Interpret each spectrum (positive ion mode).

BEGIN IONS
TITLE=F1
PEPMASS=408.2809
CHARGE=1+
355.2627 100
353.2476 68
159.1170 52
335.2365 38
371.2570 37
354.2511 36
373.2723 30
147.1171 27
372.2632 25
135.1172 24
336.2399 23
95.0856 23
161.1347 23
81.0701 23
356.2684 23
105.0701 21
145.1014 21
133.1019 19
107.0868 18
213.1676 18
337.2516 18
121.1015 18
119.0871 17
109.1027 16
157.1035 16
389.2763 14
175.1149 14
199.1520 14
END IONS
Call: Tentative composition C24H39O5+. The selected precursor is its M+1 isotope peak. Eluted at 256 s.

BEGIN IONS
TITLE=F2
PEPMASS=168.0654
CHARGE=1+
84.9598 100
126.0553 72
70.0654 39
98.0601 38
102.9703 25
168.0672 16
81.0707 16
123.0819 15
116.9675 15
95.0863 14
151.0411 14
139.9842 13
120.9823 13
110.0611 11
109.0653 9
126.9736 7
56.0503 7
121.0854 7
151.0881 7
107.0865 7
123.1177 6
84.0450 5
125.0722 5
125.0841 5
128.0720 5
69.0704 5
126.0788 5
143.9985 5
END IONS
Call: Ion C8H10NO3+, likely [M+H]+ of C8H9NO3; structure open. Eluted at 154 s.

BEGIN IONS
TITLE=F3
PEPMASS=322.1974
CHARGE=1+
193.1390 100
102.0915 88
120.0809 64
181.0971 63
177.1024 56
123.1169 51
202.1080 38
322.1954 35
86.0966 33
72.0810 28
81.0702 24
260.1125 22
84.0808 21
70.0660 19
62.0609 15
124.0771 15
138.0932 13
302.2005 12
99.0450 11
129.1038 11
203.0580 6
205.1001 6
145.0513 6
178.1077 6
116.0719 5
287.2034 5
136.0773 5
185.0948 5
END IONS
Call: Small ions: 123.1169 C9H15+, 120.0809 C8H10N+, 99.0450 C5H7O2+, 86.0966 C5H12N+, 84.0808 C5H10N+, 81.0702 C6H9+, 72.0810 C4H10N+, 70.0660 C4H8N+, 62.0609 C2H8NO+. Commonly read as 120.0809 (phenylalanine immonium), 86.0966 (leucine or isoleucine immonium), 84.0808 (lysine or pipecolate immonium), though other structures fit. No confident formula. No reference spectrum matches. Eluted at 123 s.

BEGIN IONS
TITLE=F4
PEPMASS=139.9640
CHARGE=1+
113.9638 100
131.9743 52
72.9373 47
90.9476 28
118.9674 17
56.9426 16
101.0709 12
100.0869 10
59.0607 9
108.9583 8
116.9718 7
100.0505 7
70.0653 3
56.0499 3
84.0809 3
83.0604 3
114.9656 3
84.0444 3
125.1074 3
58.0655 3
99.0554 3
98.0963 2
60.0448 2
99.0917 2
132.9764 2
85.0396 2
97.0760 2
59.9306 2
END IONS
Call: Reads as inorganic or metal-containing ion. Confidence 0.80. Eluted at 333 s.

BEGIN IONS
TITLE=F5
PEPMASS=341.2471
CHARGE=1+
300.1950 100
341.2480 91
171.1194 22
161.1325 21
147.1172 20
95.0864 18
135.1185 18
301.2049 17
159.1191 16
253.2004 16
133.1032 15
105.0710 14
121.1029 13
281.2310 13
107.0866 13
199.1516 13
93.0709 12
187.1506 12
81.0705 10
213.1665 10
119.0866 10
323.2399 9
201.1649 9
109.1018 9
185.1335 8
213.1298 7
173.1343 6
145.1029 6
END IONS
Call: Ion formula C23H33O2+; adduct and structure open. Another ion of the same compound would help confirm this. Some main peaks are unassigned, so the spectrum may be mixed. Eluted at 241 s.

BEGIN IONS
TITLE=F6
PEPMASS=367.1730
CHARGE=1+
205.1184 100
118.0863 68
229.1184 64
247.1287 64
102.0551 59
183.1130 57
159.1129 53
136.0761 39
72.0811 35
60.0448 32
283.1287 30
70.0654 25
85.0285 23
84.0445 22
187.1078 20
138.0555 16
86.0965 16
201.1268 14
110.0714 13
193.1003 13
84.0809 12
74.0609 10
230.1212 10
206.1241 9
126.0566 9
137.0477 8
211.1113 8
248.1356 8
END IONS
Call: Ion C14H27N2O9+, likely [M+H]+ of C14H26N2O9; structure open. Confidence 0.76. Eluted at 32 s.
Peak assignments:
  60.0448 = C2H6NO+
  70.0654 = C4H8N+
  72.0811 = C4H10N+
  74.0609 = C3H8NO+
  84.0445 = C4H6NO+
  84.0809 = C5H10N+
  85.0285 = C4H5O2+
  86.0965 = C5H12N+
  102.0551 = C4H8NO2+
  118.0863 = C5H12NO2+
  136.0761 = C8H10NO+
  138.0555 = C7H8NO2+
  159.1129 = C7H15N2O2+
  183.1130 = C9H15N2O2+
  187.1078 = C8H15N2O3+
  205.1184 = C8H17N2O4+
  229.1184 = C10H17N2O4+
  247.1287 = C10H19N2O5+
  283.1287 = C13H19N2O5+

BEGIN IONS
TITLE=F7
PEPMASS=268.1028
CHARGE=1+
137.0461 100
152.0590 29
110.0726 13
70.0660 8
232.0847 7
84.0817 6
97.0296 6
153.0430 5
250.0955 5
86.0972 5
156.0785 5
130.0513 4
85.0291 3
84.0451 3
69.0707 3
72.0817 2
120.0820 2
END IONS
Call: Tentative composition C10H14N5O4+. Confidence 0.55. Eluted at 47 s.
Peak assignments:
  70.0660 = C4H8N+
  84.0817 = C5H10N+
  97.0296 = C5H5O2+
  137.0461 = C5H5N4O+
  152.0590 = C7H8N2O2+•
  232.0847 = C10H10N5O2+

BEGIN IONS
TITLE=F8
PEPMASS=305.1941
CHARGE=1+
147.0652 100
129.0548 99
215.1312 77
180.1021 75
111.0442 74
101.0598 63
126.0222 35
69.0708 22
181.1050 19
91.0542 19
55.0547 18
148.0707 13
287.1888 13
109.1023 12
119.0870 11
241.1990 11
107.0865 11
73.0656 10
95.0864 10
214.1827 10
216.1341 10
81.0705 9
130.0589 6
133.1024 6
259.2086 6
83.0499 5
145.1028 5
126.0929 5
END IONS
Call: Tentative composition C15H29O6+. A better scan would help confirm this. Confidence 0.61. Eluted at 201 s.
Peak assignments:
  55.0547 = C4H7+
  69.0708 = C5H9+
  73.0656 = C4H9O+
  81.0705 = C6H9+
  83.0499 = C5H7O+
  91.0542 = C7H7+
  95.0864 = C7H11+
  101.0598 = C5H9O2+
  107.0865 = C8H11+
  109.1023 = C8H13+
  111.0442 = C6H7O2+
  129.0548 = C6H9O3+
  133.1024 = C10H13+
  147.0652 = C6H11O4+

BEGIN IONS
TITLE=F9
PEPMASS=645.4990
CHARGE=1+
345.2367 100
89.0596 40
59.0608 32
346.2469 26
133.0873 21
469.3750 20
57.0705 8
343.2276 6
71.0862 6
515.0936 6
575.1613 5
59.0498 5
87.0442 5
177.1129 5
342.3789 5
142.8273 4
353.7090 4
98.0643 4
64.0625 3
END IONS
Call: Small ions: 89.0596 C4H9O2+, 71.0862 C5H11+, 59.0608 C2H7N2+, 59.0498 C3H7O+, 57.0705 C4H9+. Commonly read as 89.0596 (polyethylene glycol unit), though other structures fit. No confident formula. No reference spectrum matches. Eluted at 330 s.

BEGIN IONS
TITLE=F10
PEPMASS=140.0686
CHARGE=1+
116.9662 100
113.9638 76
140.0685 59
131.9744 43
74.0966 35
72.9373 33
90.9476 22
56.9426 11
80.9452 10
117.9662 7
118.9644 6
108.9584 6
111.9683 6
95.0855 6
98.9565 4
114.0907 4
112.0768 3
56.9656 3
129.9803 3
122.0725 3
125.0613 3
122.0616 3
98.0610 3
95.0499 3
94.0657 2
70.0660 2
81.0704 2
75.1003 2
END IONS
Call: No confident formula. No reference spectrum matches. Eluted at 87 s.

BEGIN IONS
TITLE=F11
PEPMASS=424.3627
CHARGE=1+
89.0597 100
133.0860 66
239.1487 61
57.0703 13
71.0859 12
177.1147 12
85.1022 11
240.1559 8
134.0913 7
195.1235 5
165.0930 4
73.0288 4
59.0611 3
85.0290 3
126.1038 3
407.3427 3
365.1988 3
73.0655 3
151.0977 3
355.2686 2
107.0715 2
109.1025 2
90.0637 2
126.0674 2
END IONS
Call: Likely Laureth-5, CCCCCCCCCCCCOCCOCCOCCOCCOCCO or a close isomer (C22H46O6, [M+NH4]+). Likely class: Organooxygen compounds. Confidence 0.77. Eluted at 331 s.
Structure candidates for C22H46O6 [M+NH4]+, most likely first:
  Laureth-5, CCCCCCCCCCCCOCCOCCOCCOCCOCCO, p=48%
  CCCCCCCCCCC(C)OCCOCCOCCOCCOCCO, p=17%
  CCCCCCCCCC(CC)OCCOCCOCCOCCOCCO, p=9%
  CCCCCCCC(CCCC)OCCOCCOCCOCCOCCO, p=4%
  other, p=22%
Peak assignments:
  57.0703 = C4H9+
  71.0859 = C5H11+
  85.1022 = C6H13+
  195.1235 = C8H19O5+
  239.1487 = C10H23O6+

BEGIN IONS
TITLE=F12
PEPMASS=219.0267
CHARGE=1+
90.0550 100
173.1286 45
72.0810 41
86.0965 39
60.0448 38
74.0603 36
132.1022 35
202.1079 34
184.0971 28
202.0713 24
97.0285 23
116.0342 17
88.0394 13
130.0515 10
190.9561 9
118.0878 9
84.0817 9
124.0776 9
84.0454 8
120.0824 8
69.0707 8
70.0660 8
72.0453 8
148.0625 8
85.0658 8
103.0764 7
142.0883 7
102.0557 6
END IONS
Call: Small ions: 116.0342 C4H6NO3+, 102.0557 C4H8NO2+, 90.0550 C3H8NO2+, 88.0394 C3H6NO2+, 74.0603 C3H8NO+, 72.0453 C3H6NO+, 70.0660 C4H8N+, 60.0448 C2H6NO+. No confident formula. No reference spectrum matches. Eluted at 46 s.

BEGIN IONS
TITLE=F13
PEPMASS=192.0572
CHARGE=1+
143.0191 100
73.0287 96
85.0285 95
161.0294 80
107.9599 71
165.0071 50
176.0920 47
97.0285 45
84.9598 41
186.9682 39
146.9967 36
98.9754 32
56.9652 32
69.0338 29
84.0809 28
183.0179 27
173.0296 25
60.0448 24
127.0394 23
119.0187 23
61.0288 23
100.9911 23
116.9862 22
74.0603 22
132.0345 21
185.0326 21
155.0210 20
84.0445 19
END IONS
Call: No confident formula. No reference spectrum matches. Eluted at 23 s.

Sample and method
Source: Mus musculus
Instrument: Q-Exactive
Preparation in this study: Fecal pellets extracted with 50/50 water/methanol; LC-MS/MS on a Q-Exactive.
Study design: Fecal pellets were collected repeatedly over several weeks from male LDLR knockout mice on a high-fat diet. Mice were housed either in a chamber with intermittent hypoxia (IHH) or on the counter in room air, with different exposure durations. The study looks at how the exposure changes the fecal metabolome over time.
Time: collection 16
Genotype: LDLR knockout
Treatment: room air control
Latitude and longitude as deposited: 32.84 N, 117.26 W
Cage: 3
Medium: high-fat diet
Material: feces
Setting: On counter
Dose: 8 weeks
Extract: 50/50 water/methanol
Project: Mouse Fecal Metabolites
Keywords: Mouse, Fecal, Feces
